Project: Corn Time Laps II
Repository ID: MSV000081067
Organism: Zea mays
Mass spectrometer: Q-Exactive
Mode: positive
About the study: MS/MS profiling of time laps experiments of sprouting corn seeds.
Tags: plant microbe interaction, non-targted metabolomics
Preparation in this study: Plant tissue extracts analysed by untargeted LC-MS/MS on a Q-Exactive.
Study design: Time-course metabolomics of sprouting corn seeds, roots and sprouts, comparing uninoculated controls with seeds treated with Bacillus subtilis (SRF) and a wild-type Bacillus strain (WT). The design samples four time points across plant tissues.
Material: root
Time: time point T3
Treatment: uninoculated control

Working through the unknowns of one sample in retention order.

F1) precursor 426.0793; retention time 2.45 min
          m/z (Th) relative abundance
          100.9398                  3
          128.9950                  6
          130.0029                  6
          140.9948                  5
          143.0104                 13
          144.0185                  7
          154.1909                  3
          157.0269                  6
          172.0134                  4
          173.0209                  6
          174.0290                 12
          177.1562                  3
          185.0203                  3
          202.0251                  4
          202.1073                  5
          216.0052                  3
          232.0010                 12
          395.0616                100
Formula candidates: C12H22NNaO12P+ (score 0.29, explains 90%). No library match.

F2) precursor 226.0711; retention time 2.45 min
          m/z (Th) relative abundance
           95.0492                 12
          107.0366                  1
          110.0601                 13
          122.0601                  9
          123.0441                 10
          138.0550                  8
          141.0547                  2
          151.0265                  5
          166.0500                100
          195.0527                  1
Tentatively HDMBOA, COc1ccc2c(c1)OC(O)C(=O)N2OC (C10H11NO5, [M+H]+).
Ranked candidates for C10H11NO5 [M+H]+: HDMBOA, COc1ccc2c(c1)OC(O)C(=O)N2OC: 0.66; 4-hydroxy-2,7-dimethoxy-1,4-benzoxazin-3-one, COc1ccc2c(c1)OC(OC)C(=O)N2O: 0.04; COC(=O)C(=O)Nc1cc(OC)ccc1O (in silico): 0.03; something else: 0.27
Peak formulas, by exact mass: 166.0500 C8H8NO3+ (C2H4O2 lost); 138.0550 C7H8NO2+ (C3H4O3 lost); 123.0441 C7H7O2+; 122.0601 C7H8NO+; 110.0601 C6H8NO+; 95.0492 C6H7O+

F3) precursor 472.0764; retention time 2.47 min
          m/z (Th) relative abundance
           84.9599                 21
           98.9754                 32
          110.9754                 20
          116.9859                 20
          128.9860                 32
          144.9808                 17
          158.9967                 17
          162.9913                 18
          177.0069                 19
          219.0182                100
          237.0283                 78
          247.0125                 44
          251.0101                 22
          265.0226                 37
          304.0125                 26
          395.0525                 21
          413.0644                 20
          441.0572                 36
Reads as metal adduct ion.
